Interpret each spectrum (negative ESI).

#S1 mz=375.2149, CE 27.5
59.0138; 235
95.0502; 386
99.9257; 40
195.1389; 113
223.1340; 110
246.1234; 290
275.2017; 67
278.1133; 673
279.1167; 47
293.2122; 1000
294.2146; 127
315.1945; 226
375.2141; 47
Mass differences fit C2H4O2 to 315.1945. Small ions: 95.0502 C6H7O-, 59.0138 C2H3O2-.

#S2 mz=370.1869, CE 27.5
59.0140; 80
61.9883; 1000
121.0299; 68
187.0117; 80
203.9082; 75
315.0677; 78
Tentative formulas, best first: C18H28NO7- 0.76. If C18H28NO7-: peaks explained: 121.0299 C7H5O2-, 59.0140 C2H3O2-.

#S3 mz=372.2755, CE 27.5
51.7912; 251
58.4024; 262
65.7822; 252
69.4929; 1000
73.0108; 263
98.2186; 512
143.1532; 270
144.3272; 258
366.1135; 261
Best ion formula, uncertain: C20H38NO5-. Much of the strong signal is not assigned to this ion.

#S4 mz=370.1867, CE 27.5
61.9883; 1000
Best ion formula, uncertain: C18H28NO7-. Estimated probability 0.74.

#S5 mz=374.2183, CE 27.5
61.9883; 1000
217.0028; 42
Tentative formulas, best first: C18H32NO7- 0.88.

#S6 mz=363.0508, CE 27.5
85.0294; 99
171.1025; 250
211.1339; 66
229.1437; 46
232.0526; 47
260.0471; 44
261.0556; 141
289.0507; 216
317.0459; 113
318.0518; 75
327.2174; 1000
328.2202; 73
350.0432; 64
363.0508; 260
Best ion formula, uncertain: C20H11O7-. Much of the strong signal is not assigned to this ion.

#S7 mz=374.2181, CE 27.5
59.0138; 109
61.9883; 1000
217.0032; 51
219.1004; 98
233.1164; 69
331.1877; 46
Small ions: 59.0138 C2H3O2-. Tentative formulas, best first: C18H32NO7- 0.78.

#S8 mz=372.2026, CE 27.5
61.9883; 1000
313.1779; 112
Tentative formulas, best first: C18H30NO7- 0.83.

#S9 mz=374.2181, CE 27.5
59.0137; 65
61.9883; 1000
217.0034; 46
Small ions: 59.0137 C2H3O2-. Tentative formulas, best first: C18H32NO7- 0.71.

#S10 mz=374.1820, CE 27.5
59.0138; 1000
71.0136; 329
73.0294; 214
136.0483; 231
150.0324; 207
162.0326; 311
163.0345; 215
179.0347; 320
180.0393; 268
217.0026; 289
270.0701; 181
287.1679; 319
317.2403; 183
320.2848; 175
Best ion formula, uncertain: C17H28NO8-. Estimated probability 0.58.
Peak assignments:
- 179.0347: C9H7O4-
- 162.0326: C9H6O3-•
- 150.0324: C8H6O3-•
- 73.0294: C3H5O2-
- 71.0136: C3H3O2-
- 59.0138: C2H3O2-

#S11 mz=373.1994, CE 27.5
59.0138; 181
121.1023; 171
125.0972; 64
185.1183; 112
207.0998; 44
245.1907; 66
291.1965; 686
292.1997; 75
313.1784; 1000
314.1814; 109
Mass differences fit C2H4O2 to 313.1784. Small ions: 125.0972 C8H13O-, 121.1023 C9H13-, 59.0138 C2H3O2-.

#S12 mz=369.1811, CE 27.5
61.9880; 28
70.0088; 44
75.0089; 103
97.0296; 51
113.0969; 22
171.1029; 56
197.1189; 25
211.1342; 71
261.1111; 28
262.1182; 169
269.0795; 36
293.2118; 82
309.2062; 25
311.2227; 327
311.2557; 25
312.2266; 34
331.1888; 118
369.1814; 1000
Small ions: 171.1029 C9H15O3-, 113.0969 C7H13O-, 97.0296 C5H5O2-, 75.0089 C2H3O3-.

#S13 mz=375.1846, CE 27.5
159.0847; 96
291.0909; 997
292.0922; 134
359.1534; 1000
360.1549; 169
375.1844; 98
Tentative formulas, best first: C20H28N2O3P- 0.51; C21H28ClN2O2- 0.15. The first would be C20H29N2O3P as [M-H]-. If C20H28N2O3P-: fragments: 359.1534 C19H24N2O3P-, 291.0909 C14H16N2O3P-.

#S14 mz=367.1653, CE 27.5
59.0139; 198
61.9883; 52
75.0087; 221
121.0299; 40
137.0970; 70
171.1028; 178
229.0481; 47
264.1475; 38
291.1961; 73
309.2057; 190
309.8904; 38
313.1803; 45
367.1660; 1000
Small ions: 171.1028 C9H15O3-, 137.0970 C9H13O-, 75.0087 C2H3O3-, 59.0139 C2H3O2-.

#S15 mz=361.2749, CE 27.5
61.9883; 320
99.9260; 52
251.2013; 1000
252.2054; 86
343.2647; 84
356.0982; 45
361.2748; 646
Best ion formula, uncertain: C23H37O3-. Estimated probability 0.72.
Peak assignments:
- 361.2748: C23H37O3- precursor
- 343.2647: C23H35O2-
- 251.2013: C16H27O2-

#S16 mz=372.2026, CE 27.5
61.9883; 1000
Tentative formulas, best first: C18H30NO7- 0.89.

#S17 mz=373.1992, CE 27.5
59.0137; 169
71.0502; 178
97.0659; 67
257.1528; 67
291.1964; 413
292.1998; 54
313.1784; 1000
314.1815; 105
Mass differences fit C2H4O2 to 313.1784. Small ions: 97.0659 C6H9O-, 71.0502 C4H7O-, 59.0137 C2H3O2-.

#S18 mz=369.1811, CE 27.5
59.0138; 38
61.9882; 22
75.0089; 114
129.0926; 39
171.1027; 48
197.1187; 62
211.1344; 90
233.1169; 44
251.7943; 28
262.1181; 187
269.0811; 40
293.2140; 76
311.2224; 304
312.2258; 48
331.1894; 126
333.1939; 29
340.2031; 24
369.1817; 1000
Small ions: 171.1027 C9H15O3-, 129.0926 C7H13O2-, 75.0089 C2H3O3-, 59.0138 C2H3O2-.

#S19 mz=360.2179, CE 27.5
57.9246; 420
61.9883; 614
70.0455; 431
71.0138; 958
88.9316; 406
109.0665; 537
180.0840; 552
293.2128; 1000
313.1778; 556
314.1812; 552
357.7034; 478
Best ion formula, uncertain: C21H30NO4-.

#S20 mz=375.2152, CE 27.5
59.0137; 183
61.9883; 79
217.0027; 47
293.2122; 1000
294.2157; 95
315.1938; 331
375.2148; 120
Mass differences fit C2H4O2 to 315.1938. Small ions: 59.0137 C2H3O2-.

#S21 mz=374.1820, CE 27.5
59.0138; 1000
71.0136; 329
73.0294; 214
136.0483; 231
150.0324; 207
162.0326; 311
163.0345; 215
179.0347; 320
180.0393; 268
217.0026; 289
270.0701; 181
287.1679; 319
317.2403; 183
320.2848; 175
Best ion formula, uncertain: C17H28NO8-. Estimated probability 0.58.
Peak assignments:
- 179.0347: C9H7O4-
- 162.0326: C9H6O3-•
- 150.0324: C8H6O3-•
- 73.0294: C3H5O2-
- 71.0136: C3H3O2-
- 59.0138: C2H3O2-

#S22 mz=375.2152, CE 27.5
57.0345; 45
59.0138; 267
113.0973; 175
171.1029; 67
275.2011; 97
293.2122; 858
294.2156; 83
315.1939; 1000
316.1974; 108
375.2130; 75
Mass differences fit C2H4O2 to 315.1939. Small ions: 171.1029 C9H15O3-, 113.0973 C7H13O-, 59.0138 C2H3O2-.

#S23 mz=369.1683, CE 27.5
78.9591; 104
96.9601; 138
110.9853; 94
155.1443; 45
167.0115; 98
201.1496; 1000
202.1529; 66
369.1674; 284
Tentative formulas, best first: C15H30O8P- 0.87. If C15H30O8P-: peaks explained: 201.1496 C11H21O3-, 167.0115 C4H8O5P-, 155.1443 C10H19O-, 110.9853 CH4O4P-, 78.9591 O3P-.

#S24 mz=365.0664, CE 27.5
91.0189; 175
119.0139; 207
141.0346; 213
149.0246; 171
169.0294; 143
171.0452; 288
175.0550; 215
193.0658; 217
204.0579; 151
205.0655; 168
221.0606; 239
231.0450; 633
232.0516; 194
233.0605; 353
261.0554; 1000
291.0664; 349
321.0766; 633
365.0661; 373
Best ion formula, uncertain: C20H13O7-. Estimated probability 0.83.
Peak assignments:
- 365.0661: C20H13O7- precursor
- 321.0766: C19H13O5-
- 291.0664: C18H11O4-
- 261.0554: C17H9O3-
- 233.0605: C16H9O2-
- 221.0606: C15H9O2-
- 205.0655: C15H9O-
- 204.0579: C15H8O-•
- 193.0658: C14H9O-
- 171.0452: C11H7O2-
- 149.0246: C8H5O3-

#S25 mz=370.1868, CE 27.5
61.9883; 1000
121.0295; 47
Best ion formula, uncertain: C18H28NO7-. Estimated probability 0.90.
Peak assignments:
- 121.0295: C7H5O2-

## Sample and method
Study organism: Rostellularia procumbens
Instrument: Q Exactive
Study: Reference metabolome of Rostellularia procumbens, several tissues, redundant spectra removed
